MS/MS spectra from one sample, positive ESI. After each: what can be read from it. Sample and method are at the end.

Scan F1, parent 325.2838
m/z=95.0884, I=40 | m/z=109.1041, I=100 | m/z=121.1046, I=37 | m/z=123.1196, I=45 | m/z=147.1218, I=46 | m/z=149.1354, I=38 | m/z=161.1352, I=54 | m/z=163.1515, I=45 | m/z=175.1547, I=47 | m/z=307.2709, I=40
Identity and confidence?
Losses from the precursor: H2O to 307.2709. No confident formula. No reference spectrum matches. Eluted at 9.6 min.

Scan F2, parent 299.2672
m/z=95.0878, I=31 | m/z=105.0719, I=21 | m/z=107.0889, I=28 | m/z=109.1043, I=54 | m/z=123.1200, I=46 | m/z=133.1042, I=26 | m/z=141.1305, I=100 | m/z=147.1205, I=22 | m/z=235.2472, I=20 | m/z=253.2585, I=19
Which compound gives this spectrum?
No confident formula. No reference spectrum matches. Eluted at 10.7 min.

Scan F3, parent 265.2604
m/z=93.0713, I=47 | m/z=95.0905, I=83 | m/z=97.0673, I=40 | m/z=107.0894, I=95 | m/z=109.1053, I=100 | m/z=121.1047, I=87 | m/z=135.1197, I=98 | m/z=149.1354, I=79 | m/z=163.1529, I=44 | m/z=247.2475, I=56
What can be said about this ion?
No confident formula. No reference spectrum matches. Eluted at 10.3 min.

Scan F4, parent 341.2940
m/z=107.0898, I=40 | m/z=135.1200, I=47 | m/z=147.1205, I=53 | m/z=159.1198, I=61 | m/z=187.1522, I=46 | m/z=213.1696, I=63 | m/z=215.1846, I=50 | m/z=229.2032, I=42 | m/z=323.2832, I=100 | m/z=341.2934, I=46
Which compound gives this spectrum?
Losses from the precursor: H2O to 323.2832. No confident formula. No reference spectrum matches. Eluted at 10.0 min.

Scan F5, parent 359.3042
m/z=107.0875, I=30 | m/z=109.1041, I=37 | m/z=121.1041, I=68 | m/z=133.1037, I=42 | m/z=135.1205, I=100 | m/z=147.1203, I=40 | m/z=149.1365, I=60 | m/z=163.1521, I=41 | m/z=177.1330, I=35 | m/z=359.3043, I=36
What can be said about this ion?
Fragments with one fitting formula: 107.0875 C8H11+. No confident formula. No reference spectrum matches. Eluted at 10.2 min.

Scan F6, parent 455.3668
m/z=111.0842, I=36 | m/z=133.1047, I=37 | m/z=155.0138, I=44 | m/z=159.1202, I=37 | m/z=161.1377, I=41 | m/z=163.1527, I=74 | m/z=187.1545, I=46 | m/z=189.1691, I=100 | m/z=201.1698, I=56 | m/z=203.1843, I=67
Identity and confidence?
No confident formula. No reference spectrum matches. Eluted at 9.4 min.

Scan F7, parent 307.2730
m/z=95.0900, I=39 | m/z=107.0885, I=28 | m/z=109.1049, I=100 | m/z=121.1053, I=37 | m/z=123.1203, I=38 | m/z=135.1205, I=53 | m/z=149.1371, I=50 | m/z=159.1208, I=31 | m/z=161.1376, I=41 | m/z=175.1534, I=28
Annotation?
No confident formula. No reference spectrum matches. Eluted at 9.7 min.

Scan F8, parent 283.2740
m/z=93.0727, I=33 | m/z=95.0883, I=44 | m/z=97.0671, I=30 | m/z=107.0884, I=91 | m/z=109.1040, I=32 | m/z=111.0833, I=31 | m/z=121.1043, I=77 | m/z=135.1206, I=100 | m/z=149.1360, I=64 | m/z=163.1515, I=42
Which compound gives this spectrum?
No confident formula. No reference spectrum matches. Eluted at 10.4 min.

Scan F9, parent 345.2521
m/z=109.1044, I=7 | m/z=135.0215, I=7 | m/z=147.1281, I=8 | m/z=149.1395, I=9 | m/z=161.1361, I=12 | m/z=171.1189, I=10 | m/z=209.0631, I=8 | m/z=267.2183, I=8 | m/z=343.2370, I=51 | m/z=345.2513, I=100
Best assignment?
Ranked ion formulas (unconfirmed): C21H33N2O2+, score 0.66. The first would be C21H32N2O2 as [M+H]+. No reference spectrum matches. Eluted at 9.5 min.

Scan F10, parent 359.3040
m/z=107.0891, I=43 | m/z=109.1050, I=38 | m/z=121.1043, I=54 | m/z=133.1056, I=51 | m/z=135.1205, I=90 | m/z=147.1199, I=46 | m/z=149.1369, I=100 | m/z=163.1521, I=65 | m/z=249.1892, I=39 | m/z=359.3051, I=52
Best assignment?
No confident formula. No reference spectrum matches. Eluted at 10.4 min.

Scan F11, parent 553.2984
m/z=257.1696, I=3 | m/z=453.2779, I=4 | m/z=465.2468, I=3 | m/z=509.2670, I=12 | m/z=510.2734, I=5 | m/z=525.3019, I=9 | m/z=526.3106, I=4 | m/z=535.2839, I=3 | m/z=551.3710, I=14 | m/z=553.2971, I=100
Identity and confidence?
Losses from the precursor: H2O to 535.2839, CO to 525.3019. No confident formula. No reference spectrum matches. Eluted at 10.2 min.

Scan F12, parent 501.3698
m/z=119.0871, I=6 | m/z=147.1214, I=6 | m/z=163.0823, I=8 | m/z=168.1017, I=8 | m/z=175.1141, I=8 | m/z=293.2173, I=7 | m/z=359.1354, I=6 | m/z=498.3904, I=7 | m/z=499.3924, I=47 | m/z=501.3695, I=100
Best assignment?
Tentative composition C30H49N2O4+. Another ion of the same compound would help confirm this. Eluted at 9.5 min.

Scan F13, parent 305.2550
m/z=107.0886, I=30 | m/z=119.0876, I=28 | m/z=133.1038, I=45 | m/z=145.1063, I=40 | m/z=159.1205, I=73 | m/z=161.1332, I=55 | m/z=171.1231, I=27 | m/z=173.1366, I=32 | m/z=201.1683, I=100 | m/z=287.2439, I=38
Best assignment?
Losses from the precursor: H2O to 287.2439. No confident formula. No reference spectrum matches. Eluted at 10.6 min.

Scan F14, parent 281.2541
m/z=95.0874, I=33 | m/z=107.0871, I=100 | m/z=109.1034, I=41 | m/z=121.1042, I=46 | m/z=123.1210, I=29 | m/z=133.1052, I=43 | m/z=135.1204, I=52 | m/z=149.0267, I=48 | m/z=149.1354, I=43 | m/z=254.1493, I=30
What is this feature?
No confident formula. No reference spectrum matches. Eluted at 10.7 min.

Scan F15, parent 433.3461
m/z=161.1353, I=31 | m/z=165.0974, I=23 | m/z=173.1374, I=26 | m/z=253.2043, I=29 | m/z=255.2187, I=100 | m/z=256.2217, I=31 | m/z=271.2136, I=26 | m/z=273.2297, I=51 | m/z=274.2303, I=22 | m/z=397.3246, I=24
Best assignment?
Losses from the precursor: 2 H2O to 397.3246. No confident formula. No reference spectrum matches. Eluted at 9.4 min.

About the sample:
Organism: Homo sapiens
Acquired on: maXis
Study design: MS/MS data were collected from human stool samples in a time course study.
Method: maXis instrument, MS/MS
Material: stool
Title: Human Stool Study from Human Stool
